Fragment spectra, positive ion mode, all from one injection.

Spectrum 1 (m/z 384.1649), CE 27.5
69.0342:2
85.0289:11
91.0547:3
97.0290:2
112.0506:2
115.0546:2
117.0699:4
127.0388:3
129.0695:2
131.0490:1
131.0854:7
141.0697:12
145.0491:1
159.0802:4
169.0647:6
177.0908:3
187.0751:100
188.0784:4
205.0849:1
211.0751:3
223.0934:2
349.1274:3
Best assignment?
C18H26NO8+; most likely C18H22O8 as [M+NH4]+. No structure assigned. Confidence 0.82.
Peak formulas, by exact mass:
- 85.0289 C4H5O2+
- 131.0854 C10H11+
- 141.0697 C11H9+
- 169.0647 C12H9O+
- 187.0751 C12H11O2+ (loss of C6H15NO6)
Chance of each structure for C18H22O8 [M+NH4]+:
- CC(=O)C(=Cc1ccc(OC2OC(CO)C(O)C(O)C2O)cc1)C(C)=O (0.14)
- 7-Glucopyranosyloxybutylidenephthalide, CCCC=C1OC(=O)c2c(OC3OC(CO)C(O)C(O)C3O)cccc21 (0.10)
- CC(=O)C=CC=Cc1ccc(OC2OC(CO)C(O)C(O)C2O)c(O)c1 (0.03)
- none of these (0.73)

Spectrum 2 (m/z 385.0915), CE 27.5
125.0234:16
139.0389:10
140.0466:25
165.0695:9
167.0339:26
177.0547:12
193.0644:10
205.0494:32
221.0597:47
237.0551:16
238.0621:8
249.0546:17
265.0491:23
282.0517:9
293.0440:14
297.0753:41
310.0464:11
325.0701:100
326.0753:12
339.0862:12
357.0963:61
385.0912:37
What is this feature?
C20H17O8+; most likely C20H16O8 as [M+H]+. No structure assigned. Confidence 0.72.
Peak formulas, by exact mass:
- 125.0234 C6H5O3+
- 139.0389 C7H7O3+
- 140.0466 C7H8O3+•
- 165.0695 C13H9+
- 167.0339 C8H7O4+
- 177.0547 C10H9O3+
- 193.0644 C14H9O+ (loss of C6H8O7)
- 205.0494 C11H9O4+ (loss of C9H8O4)
- 221.0597 C15H9O2+ (loss of C5H8O6)
- 237.0551 C15H9O3+ (loss of C5H8O5)
- 249.0546 C16H9O3+ (loss of C4H8O5)
- 265.0491 C16H9O4+ (loss of C4H8O4)
- 293.0440 C17H9O5+ (loss of C3H8O3)
- 297.0753 C17H13O5+ (loss of C3H4O3)
- 310.0464 C17H10O6+•
- 325.0701 C18H13O6+ (loss of C2H4O2)
- 339.0862 C19H15O6+ (loss of CH2O2)
- 357.0963 C19H17O7+ (loss of CO)
- 385.0912 C20H17O8+ precursor

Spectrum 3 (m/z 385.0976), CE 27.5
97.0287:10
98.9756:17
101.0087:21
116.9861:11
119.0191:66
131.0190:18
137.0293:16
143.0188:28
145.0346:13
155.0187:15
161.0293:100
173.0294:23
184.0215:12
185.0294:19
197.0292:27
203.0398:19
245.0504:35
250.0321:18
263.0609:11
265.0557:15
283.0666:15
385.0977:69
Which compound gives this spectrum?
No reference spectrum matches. Formula: undetermined. By mass alone: 97.0287 C5H5O2+.

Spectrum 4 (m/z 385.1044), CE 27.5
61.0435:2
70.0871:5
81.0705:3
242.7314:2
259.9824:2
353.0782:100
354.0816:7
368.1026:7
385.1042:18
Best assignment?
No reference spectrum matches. Formula candidates: C18H22ClO7+ (60% of fragment height). Precursor loses CH4O to 353.0782.

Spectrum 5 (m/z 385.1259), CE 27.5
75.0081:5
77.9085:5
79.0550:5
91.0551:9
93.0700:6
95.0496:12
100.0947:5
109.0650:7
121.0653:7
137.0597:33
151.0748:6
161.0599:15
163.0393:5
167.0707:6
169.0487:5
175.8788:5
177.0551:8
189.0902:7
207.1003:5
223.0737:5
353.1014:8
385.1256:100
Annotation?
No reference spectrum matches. Formula: undetermined. Precursor loses CH4O to 353.1014, C6H10O5 to 223.0737. By mass alone: 121.0653 C8H9O+, 109.0650 C7H9O+, 95.0496 C6H7O+, 93.0700 C7H9+, 79.0550 C6H7+, 75.0081 C2H3O3+.

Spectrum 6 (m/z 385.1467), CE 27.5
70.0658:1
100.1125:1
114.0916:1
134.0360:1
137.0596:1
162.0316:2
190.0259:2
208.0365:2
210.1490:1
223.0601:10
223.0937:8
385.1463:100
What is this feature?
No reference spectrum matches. Formula: undetermined. Precursor loses C6H10O5 to 223.0937. By mass alone: 114.0916 C6H12NO+, 100.1125 C6H14N+, 70.0658 C4H8N+.

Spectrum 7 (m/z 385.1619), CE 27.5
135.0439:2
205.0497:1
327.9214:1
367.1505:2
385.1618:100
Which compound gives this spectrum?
C20H26NaO6+; most likely C20H26O6 as [M+Na]+. No structure assigned. Confidence 0.78.
Peak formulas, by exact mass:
- 135.0439 C8H7O2+
- 205.0497 C11H9O4+ (loss of C9H17NaO2)
- 367.1505 C20H24NaO5+ (loss of H2O)
- 385.1618 C20H26NaO6+ precursor
Chance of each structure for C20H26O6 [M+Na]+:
- Enmein, C=C1C(=O)C23CC1CCC2C12COC(O)C1C(C)(C)C(O)CC2OC3=O (0.28)
- Enmein, 13-deoxy-19-hydroxy-, (19R)-, C=C1C(=O)C23C(=O)OC4CCC(C)(C)C5C(O)OCC45C2CCC1C3O (0.06)
- none of these (0.66)

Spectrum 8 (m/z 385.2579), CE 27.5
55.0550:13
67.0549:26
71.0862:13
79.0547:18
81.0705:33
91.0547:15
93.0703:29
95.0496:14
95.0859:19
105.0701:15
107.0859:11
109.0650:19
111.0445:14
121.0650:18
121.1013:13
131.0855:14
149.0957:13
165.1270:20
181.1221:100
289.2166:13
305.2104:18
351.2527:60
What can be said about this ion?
C21H37O6+; most likely C21H36O6 as [M+H]+. No structure assigned. Confidence 0.80.
Peak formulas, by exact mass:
- 55.0550 C4H7+
- 67.0549 C5H7+
- 71.0862 C5H11+
- 79.0547 C6H7+
- 81.0705 C6H9+
- 91.0547 C7H7+
- 93.0703 C7H9+
- 95.0496 C6H7O+
- 95.0859 C7H11+
- 105.0701 C8H9+
- 107.0859 C8H11+
- 109.0650 C7H9O+
- 111.0445 C6H7O2+
- 121.0650 C8H9O+
- 121.1013 C9H13+
- 131.0855 C10H11+
- 149.0957 C10H13O+
- 165.1270 C11H17O+
- 181.1221 C11H17O2+
- 289.2166 C19H29O2+ (loss of C2H8O4)
- 305.2104 C19H29O3+ (loss of C2H8O3)

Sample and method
Organism listed for the study: Clematis chinensis
Instrument: Q Exactive
Title: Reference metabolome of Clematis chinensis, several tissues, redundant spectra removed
